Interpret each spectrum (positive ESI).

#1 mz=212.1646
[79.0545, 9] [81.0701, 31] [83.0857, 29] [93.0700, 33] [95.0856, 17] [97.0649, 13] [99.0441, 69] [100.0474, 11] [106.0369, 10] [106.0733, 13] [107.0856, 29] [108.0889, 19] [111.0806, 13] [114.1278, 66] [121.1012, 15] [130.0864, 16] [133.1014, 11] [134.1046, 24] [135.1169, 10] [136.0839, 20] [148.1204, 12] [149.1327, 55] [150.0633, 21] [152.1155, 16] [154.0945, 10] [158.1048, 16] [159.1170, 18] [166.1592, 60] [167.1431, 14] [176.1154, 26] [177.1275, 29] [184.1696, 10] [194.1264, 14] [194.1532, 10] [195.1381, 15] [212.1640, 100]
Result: The ion is C12H22NO2+. A better scan would help confirm this. Observed at 6.7 min.
Assigned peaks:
212.1640: precursor
195.1381: C12H19O2+ (loss of NH3)
194.1532: C12H20NO+ (loss of H2O)
184.1696: C11H22NO+ (loss of CO)
177.1275: C12H17O+ (loss of H2O + NH3)
167.1431: C11H19O+ (loss of CH3NO)
166.1592: C11H20N+ (loss of CH2O2)
159.1170: C12H15+ (loss of 2 H2O + NH3)
149.1327: C11H17+ (loss of CH5NO2)
135.1169: C10H15+ (loss of C2H7NO2)
130.0864: C6H12NO2+ (loss of C6H10)
114.1278: C7H16N+ (loss of C5H6O2)
111.0806: C7H11O+ (loss of C5H11NO)
107.0856: C8H11+ (loss of C4H11NO2)
99.0441: C5H7O2+ (loss of C7H15N)
97.0649: C6H9O+ (loss of C6H13NO)
95.0856: C7H11+ (loss of C5H11NO2)
93.0700: C7H9+ (loss of C5H13NO2)
83.0857: C6H11+ (loss of C6H11NO2)
81.0701: C6H9+ (loss of C6H13NO2)
79.0545: C6H7+ (loss of C6H15NO2)

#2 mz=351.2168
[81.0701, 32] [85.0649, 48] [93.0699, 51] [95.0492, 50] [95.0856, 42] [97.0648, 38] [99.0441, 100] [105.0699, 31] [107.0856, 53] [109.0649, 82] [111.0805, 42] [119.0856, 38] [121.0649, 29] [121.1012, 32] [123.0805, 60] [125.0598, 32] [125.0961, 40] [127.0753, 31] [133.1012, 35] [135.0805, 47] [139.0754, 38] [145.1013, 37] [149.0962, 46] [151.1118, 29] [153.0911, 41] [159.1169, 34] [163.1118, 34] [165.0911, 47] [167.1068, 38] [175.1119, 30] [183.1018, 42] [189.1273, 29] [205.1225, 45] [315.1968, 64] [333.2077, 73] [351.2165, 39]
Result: The ion is C20H31O5+. A better scan would help confirm this. Observed at 7.0 min.
Assigned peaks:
351.2165: precursor
205.1225: C13H17O2+ (loss of C7H14O3)
189.1273: C13H17O+ (loss of C7H14O4)
183.1018: C10H15O3+ (loss of C10H16O2)
175.1119: C12H15O+ (loss of C8H16O4)
167.1068: C10H15O2+ (loss of C10H16O3)
165.0911: C10H13O2+ (loss of C10H18O3)
163.1118: C11H15O+ (loss of C9H16O4)
159.1169: C12H15+ (loss of C8H16O5)
153.0911: C9H13O2+ (loss of C11H18O3)
151.1118: C10H15O+
145.1013: C11H13+
139.0754: C8H11O2+
127.0753: C7H11O2+
125.0961: C8H13O+
125.0598: C7H9O2+
121.0649: C8H9O+
119.0856: C9H11+
111.0805: C7H11O+
109.0649: C7H9O+
107.0856: C8H11+
105.0699: C8H9+
99.0441: C5H7O2+
97.0648: C6H9O+
95.0856: C7H11+
95.0492: C6H7O+
93.0699: C7H9+
85.0649: C5H9O+
81.0701: C6H9+

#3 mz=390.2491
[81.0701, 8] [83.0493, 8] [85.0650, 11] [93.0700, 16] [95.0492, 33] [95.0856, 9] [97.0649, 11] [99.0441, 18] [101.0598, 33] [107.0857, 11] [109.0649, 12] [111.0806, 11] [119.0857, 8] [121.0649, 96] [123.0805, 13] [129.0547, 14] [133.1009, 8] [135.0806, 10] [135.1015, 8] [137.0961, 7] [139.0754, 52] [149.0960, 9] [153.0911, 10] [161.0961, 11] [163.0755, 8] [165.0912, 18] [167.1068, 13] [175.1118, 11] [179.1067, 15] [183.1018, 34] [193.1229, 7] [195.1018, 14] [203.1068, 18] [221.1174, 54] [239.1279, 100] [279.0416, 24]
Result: Ion C19H36NO7+, likely [M+NH4]+ of C19H32O7; structure open. A better scan would help confirm this. Observed at 7.7 min.
Possible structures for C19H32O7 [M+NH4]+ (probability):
Cc1ccc(OCCOCCOCCOCCOCCOCCO)cc1 (in silico) 0.08
Cc1cccc(OCCOCCOCCOCCOCCOCCO)c1 (in silico) 0.03
none of these 0.89
Assigned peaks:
203.1068: C13H15O2+ (loss of C6H21NO5)
195.1018: C11H15O3+ (loss of C8H21NO4)
193.1229: C12H17O2+ (loss of C7H19NO5)
183.1018: C10H15O3+
179.1067: C11H15O2+
175.1118: C12H15O+
167.1068: C10H15O2+
165.0912: C10H13O2+
163.0755: C10H11O2+
161.0961: C11H13O+
153.0911: C9H13O2+
139.0754: C8H11O2+
137.0961: C9H13O+
135.1015: C6H15O3+
129.0547: C6H9O3+
121.0649: C8H9O+
119.0857: C9H11+
111.0806: C7H11O+
109.0649: C7H9O+
107.0857: C8H11+
101.0598: C5H9O2+
99.0441: C5H7O2+
97.0649: C6H9O+
95.0856: C7H11+
95.0492: C6H7O+
93.0700: C7H9+
85.0650: C5H9O+
83.0493: C5H7O+
81.0701: C6H9+

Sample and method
Source given for the study: environmental samples
Acquired on: Q Exactive
Study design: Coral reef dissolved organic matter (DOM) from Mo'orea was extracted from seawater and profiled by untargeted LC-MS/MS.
Method: Q Exactive LC-MS/MS, PPL extract
Material: seawater DOM (PPL extract)
Setting: coral reef, Mo'orea
Dataset: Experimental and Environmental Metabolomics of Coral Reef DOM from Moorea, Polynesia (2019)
